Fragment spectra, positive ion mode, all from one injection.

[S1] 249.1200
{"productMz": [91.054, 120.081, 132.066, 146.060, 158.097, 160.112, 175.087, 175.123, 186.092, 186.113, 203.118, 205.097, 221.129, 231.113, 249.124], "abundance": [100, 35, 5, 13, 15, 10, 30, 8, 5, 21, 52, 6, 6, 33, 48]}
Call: Low-mass fragments fit 120.081 C8H10N+, 91.054 C7H7+. Possible markers: 120.081 (phenylalanine immonium), 91.054 (benzyl or tropylium). RT 4.5 min.

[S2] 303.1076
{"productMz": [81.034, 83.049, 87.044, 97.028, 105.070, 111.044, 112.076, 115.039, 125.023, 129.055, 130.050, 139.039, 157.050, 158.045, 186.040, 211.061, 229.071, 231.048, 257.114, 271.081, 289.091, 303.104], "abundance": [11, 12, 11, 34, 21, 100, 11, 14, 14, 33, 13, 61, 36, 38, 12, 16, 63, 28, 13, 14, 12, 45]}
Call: Losses from the precursor: CH4O to 271.081, C6H10O4 to 157.050. Low-mass fragments fit 139.039 C7H7O3+, 130.050 C5H8NO3+, 129.055 C6H9O3+, 125.023 C6H5O3+, 115.039 C5H7O3+, 112.076 C6H10NO+, 111.044 C6H7O2+, 105.070 C8H9+, 97.028 C5H5O2+, 87.044 C4H7O2+, 83.049 C5H7O+, 81.034 C5H5O+. RT 4.5 min.

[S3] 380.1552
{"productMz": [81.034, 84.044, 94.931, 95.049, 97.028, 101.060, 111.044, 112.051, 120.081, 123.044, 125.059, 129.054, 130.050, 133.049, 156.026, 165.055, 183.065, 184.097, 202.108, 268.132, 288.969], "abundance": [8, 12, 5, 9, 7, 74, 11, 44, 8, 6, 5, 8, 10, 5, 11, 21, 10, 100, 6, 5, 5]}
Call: Low-mass fragments fit 130.050 C5H8NO3+, 123.044 C7H7O2+, 120.081 C8H10N+, 112.051 C4H6N3O+, 111.044 C6H7O2+, 101.060 C5H9O2+, 95.049 C6H7O+, 84.044 C4H6NO+, 81.034 C5H5O+. RT 4.5 min.

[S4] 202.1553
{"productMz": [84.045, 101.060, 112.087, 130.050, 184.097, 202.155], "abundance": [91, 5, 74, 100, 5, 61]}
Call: Tentative composition C9H20N3O2+. Confidence 0.90. RT 4.6 min.
Peak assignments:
m/z 84.045 C4H6NO+ (loss of C5H14N2O)
m/z 101.060 C5H9O2+ (loss of C4H11N3)
m/z 112.087 C5H10N3+ (loss of C4H10O2)
m/z 202.155 C9H20N3O2+ (precursor)

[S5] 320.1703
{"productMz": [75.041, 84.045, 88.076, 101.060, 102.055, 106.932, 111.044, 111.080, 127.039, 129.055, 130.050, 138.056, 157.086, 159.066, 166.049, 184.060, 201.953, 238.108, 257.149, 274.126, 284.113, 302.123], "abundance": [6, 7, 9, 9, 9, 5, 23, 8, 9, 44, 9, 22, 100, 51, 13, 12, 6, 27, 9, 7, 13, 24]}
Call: Formula candidates: C14H26NO7+ (76% of fragment height). Low-mass fragments fit 157.086 C8H13O3+, 138.056 C7H8NO2+, 130.050 C5H8NO3+, 129.055 C6H9O3+, 127.039 C6H7O3+, 111.080 C7H11O+, 102.055 C4H8NO2+, 101.060 C5H9O2+, 88.076 C4H10NO+, 84.045 C4H6NO+. RT 4.6 min.

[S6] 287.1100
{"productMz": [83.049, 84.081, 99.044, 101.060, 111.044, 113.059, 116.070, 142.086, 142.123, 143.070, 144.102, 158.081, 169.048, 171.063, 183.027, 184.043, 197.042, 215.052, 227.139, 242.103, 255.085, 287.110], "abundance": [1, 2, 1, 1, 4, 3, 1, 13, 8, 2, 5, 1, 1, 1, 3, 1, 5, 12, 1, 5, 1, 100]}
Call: Low-mass fragments fit 158.081 C7H12NO3+, 144.102 C7H14NO2+, 142.086 C7H12NO2+, 116.070 C5H10NO2+, 111.044 C6H7O2+, 101.060 C5H9O2+, 84.081 C5H10N+. Possible markers: 84.081 (lysine or pipecolate immonium). RT 4.6 min.

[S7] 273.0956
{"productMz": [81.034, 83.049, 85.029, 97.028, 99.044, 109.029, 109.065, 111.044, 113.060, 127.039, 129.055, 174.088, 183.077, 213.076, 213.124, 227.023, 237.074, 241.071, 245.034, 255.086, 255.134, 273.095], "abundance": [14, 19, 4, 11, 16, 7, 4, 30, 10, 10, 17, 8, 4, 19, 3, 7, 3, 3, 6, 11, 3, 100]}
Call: Formula candidates: C12H17O7+ (80% of fragment height); C10H18NaO7+ (77% of fragment height). If right, neutral C12H16O7, [M+H]+. If C12H17O7+: main product ions: 255.086 C12H15O6+, 241.071 C11H13O6+, 213.076 C10H13O5+, 129.055 C6H9O3+, 127.039 C6H7O3+, 113.060 C6H9O2+, 111.044 C6H7O2+, 109.065 C7H9O+, 109.029 C6H5O2+, 99.044 C5H7O2+, 97.028 C5H5O2+, 85.029 C4H5O2+, 83.049 C5H7O+, 81.034 C5H5O+. RT 4.6 min.

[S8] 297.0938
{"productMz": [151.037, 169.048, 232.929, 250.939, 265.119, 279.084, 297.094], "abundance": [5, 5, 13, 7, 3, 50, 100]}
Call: C12H18NaO7+; most likely C12H18O7 as [M+Na]+. No structure assigned. Confidence 0.78. RT 4.6 min.
Peak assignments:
m/z 151.037 C6H8NaO3+ (loss of C6H10O4)
m/z 169.048 C6H10NaO4+ (loss of C6H8O3)
m/z 279.084 C12H16NaO6+ (loss of H2O)
m/z 297.094 C12H18NaO7+ (precursor)

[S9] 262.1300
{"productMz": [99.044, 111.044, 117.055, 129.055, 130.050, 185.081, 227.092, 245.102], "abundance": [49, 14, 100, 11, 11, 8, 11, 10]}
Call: Tentative composition C11H20NO6+. Confidence 0.73. RT 4.6 min.
Peak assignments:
m/z 99.044 C5H7O2+ (loss of C6H13NO4)
m/z 111.044 C6H7O2+ (loss of C5H13NO4)
m/z 117.055 C5H9O3+ (loss of C6H11NO3)
m/z 129.055 C6H9O3+ (loss of C5H11NO3)
m/z 130.050 C5H8NO3+ (loss of C6H12O3)
m/z 185.081 C9H13O4+ (loss of C2H7NO2)
m/z 227.092 C11H15O5+ (loss of H2O + NH3)
m/z 245.102 C11H17O6+ (loss of NH3)

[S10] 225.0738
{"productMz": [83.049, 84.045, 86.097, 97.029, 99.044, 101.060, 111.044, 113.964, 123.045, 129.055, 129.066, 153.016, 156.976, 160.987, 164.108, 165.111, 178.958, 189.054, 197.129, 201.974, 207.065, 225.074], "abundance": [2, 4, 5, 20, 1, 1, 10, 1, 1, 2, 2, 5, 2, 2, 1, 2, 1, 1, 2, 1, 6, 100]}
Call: Low-mass fragments fit 129.066 C5H9N2O2+, 129.055 C6H9O3+, 111.044 C6H7O2+, 101.060 C5H9O2+, 97.029 C5H5O2+, 84.045 C4H6NO+, 83.049 C5H7O+. Possible markers: 84.045 (glutamate or glutamine fragment). RT 4.7 min.

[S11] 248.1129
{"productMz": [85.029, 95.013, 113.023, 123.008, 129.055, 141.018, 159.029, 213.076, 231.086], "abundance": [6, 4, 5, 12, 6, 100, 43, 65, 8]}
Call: C10H18NO6+; most likely C10H14O6 as [M+NH4]+. No structure assigned. Confidence 0.98. RT 4.7 min.
Ranked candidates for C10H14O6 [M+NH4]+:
CCC1(C)OC2OC3C(O)C(=O)OC3C2O1 (0.22)
CC(C)C1OCC(C2OC(=O)C(O)=C2O)O1 (0.06)
3,4-dihydroxy-2-(2-propyl-1,3-dioxolan-4-yl)-2H-furan-5-one, CCCC1OCC(C2OC(=O)C(O)=C2O)O1 (0.05)
CCC1(C)OCC(C2OC(=O)C(O)=C2O)O1 (0.03)
other (0.64)
Peak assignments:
m/z 85.029 C4H5O2+ (loss of C6H13NO4)
m/z 95.013 C5H3O2+ (loss of C5H15NO4)
m/z 113.023 C5H5O3+ (loss of C5H13NO3)
m/z 129.055 C6H9O3+ (loss of C4H9NO3)
m/z 159.029 C6H7O5+ (loss of C4H11NO)
m/z 213.076 C10H13O5+ (loss of H2O + NH3)
m/z 231.086 C10H15O6+ (loss of NH3)

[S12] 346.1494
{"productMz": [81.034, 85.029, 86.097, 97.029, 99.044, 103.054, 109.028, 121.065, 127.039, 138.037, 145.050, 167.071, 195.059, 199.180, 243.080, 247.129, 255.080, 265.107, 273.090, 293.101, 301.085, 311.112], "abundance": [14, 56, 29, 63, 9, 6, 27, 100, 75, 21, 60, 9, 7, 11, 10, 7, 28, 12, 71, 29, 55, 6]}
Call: The ion is C15H24NO8+. A better scan would help confirm this. Confidence 0.94. RT 4.8 min.
Peak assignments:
m/z 81.034 C5H5O+
m/z 85.029 C4H5O2+
m/z 97.029 C5H5O2+
m/z 99.044 C5H7O2+
m/z 103.054 C8H7+
m/z 109.028 C6H5O2+
m/z 121.065 C8H9O+
m/z 127.039 C6H7O3+
m/z 145.050 C6H9O4+
m/z 167.071 C9H11O3+ (loss of C6H13NO5)
m/z 265.107 C14H17O5+ (loss of CH7NO3)
m/z 293.101 C15H17O6+ (loss of 2 H2O + NH3)
m/z 311.112 C15H19O7+ (loss of H2O + NH3)

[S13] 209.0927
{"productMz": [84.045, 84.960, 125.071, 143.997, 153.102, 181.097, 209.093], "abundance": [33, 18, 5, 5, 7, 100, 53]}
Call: [M+H-H2O]+ of C10H14N2O4; a weak lead is Cyclo(Pro-Glu), O=C(O)CCC1NC(=O)C2CCCN2C1=O or something close to it. Confidence 0.51. RT 4.8 min.
Ranked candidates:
Cyclo(Pro-Glu), O=C(O)CCC1NC(=O)C2CCCN2C1=O as [M+H-H2O]+ (0.51)
1,7-diazatricyclo[7.3.0.03,7]dodecane-2,6,8-trione, O=C1C2CCC(=O)N2C(=O)C2CCCN12 as [M+H]+ (0.05)
other (0.44)
Peak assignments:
m/z 84.045 C4H6NO+ (loss of C6H7NO2)
m/z 125.071 C6H9N2O+ (loss of C4H4O2)
m/z 153.102 C8H13N2O+ (loss of C2O2)
m/z 181.097 C9H13N2O2+ (loss of CO)
m/z 209.093 C10H13N2O3+ (precursor)

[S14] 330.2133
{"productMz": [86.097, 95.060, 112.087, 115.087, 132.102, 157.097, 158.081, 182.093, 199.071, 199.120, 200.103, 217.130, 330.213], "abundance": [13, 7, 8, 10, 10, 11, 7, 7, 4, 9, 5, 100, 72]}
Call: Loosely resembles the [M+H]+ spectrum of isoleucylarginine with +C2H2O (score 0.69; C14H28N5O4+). Formula candidates: C14H28N5O4+ (97% of fragment height). Low-mass fragments fit 157.097 C7H13N2O2+, 115.087 C5H11N2O+, 112.087 C5H10N3+, 95.060 C5H7N2+, 86.097 C5H12N+. RT 4.8 min.

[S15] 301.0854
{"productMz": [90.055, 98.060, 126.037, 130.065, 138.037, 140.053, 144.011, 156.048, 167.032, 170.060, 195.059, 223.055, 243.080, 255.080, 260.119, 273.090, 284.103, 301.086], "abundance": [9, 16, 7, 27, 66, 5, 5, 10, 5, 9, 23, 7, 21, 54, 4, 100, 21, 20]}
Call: C12H17N2O5S+; most likely C12H16N2O5S as [M+H]+. No structure assigned. Confidence 0.85. RT 4.8 min.
Peak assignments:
m/z 90.055 C3H8NO2+
m/z 98.060 C5H8NO+
m/z 126.037 C6H8NS+ (loss of C6H9NO5)
m/z 130.065 C9H8N+ (loss of C3H9NO5S)
m/z 138.037 C7H8NS+ (loss of C5H9NO5)
m/z 140.053 C7H10NS+ (loss of C5H7NO5)
m/z 144.011 C5H6NO2S+ (loss of C7H11NO3)
m/z 156.048 C7H10NOS+ (loss of C5H7NO4)
m/z 170.060 C11H8NO+ (loss of CH9NO4S)
m/z 195.059 C9H11N2OS+ (loss of C3H6O4)
m/z 243.080 C10H15N2O3S+ (loss of C2H2O2)
m/z 255.080 C11H15N2O3S+ (loss of CH2O2)
m/z 273.090 C11H17N2O4S+ (loss of CO)
m/z 301.086 C12H17N2O5S+ (precursor)

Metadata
Organism: Serratia plymuthica
Acquired on: Q-Exactive
Preparation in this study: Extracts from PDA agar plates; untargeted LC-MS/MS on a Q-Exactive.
Study design: Interaction between the fungus Fusarium culmorum and the bacterium Serratia plymuthica grown on PDA agar plates. Extracts from the interaction zone are compared with the monocultures and the medium alone using untargeted metabolomics.
Medium: PDA agar
Treatment: monoculture
Data set: Fusarium - Serratia Interaction
MassIVE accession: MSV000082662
